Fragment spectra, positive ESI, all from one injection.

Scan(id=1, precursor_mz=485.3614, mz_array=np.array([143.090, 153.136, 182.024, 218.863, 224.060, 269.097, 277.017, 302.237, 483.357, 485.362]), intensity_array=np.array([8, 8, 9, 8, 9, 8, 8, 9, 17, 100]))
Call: Best ion formula, uncertain: C31H49O4+. RT 11.3 min.

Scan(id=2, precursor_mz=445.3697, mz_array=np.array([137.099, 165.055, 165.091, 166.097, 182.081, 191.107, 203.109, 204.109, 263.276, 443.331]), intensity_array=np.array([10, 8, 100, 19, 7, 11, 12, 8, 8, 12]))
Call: Best ion formula, uncertain: C29H49O3+. A better scan would help confirm this. Estimated probability 0.89. RT 11.3 min.

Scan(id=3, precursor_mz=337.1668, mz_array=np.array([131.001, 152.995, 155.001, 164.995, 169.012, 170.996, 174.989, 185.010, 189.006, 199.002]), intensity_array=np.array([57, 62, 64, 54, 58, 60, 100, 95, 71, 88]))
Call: Likely metal adduct ion. Estimated probability 0.62. RT 11.9 min.

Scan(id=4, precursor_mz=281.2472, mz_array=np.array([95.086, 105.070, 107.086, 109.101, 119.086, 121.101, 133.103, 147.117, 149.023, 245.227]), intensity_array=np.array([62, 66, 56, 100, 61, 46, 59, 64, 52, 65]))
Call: Mass differences fit 2 H2O to 245.227. Assigned ions: 245.227 C18H29+, 147.117 C11H15+, 119.086 C9H11+, 109.101 C8H13+, 105.070 C8H9+, 95.086 C7H11+. Likely formula C18H32O2 ([M+H]+, ion C18H33O2+). Estimated probability 0.77. RT 11.9 min.

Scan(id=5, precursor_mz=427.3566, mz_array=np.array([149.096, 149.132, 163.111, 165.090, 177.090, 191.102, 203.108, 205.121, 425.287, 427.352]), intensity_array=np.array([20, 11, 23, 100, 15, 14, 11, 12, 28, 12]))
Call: The ion is C29H47O2+. A better scan would help confirm this. RT 12.2 min.

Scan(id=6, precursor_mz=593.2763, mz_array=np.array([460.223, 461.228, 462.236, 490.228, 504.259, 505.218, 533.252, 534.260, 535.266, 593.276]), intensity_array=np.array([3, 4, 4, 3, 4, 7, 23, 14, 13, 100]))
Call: Best ion formula, uncertain: C35H37N4O5+. A better scan would help confirm this. RT 12.3 min.

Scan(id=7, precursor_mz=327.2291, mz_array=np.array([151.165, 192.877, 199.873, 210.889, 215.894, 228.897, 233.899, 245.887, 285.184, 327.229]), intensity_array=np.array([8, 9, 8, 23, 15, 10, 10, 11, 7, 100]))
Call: Mass differences fit C3H6 to 285.184. Best ion formula, uncertain: C20H32NaO2+. A better scan would help confirm this. RT 12.3 min.

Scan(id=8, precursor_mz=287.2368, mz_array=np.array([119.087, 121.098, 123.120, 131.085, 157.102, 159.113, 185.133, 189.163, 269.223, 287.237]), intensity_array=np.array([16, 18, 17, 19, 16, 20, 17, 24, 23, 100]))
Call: The ion is C20H31O+. RT 12.5 min.

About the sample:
Sample origin: Homo sapiens
Acquired on: maXis
Study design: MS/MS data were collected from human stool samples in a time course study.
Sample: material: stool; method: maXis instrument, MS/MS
Project: Human Stool Study from Human Stool
Accession: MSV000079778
